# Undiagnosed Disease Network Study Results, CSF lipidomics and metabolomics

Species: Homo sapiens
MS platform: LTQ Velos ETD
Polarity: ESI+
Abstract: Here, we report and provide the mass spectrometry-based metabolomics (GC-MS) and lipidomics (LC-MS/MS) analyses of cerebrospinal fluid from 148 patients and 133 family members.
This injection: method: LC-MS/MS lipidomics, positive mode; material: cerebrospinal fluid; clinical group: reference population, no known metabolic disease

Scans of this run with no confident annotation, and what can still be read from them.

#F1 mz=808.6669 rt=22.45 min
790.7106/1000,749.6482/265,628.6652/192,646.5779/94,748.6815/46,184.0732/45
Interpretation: Ion formula probably C48H90NO8+. A better scan would help confirm this. Much of the strong signal is not assigned to this ion.

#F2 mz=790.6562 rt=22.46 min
610.6455/1000,628.6641/365,262.2934/346,612.6804/117,264.2673/68 C18H34N+
Interpretation: Ion formula probably C48H88NO7+.

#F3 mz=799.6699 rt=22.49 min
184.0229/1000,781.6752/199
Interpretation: Composition C46H92N2O6P+; not identified further. A better scan would help confirm this.

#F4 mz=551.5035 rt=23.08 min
551.5043/1000 C35H67O4+ precursor,95.0854/304 C7H11+,109.1013/233 C8H13+,239.2373/159 C16H31O+,123.1171/137 C9H15+,97.1011/104 C7H13+
137.1328/82 C10H17+,211.2063/55 C14H27O+,111.1169/55 C8H15+,221.2266/30 C16H29+,151.1485/28 C11H19+,267.2686/21 C18H35O+
125.1328/20 C9H17+,165.1640/19 C12H21+
Interpretation: Composition C35H67O4+; not identified further. Likely class: Glycerolipids.

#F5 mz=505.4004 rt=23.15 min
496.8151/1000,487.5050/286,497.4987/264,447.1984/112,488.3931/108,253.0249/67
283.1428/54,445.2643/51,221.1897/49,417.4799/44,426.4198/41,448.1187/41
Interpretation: Ion formula probably C30H53N2O4+. A better scan would help confirm this.

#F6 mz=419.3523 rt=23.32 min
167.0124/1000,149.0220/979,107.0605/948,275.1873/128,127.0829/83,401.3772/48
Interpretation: Ion formula probably C27H47O3+. A better scan would help confirm this.

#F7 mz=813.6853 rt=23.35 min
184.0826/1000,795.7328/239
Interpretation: Ion formula probably C47H94N2O6P+. A better scan would help confirm this.

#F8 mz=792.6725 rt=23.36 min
264.2692/1000 C18H34N+,252.2692/114 C17H34N+,282.2799/112 C18H36NO+,614.6255/42 C42H80NO+ loss of C6H10O6
Interpretation: Probably HexCer 42:2;O2, C48H91NO8, as [M+H-H2O]+.
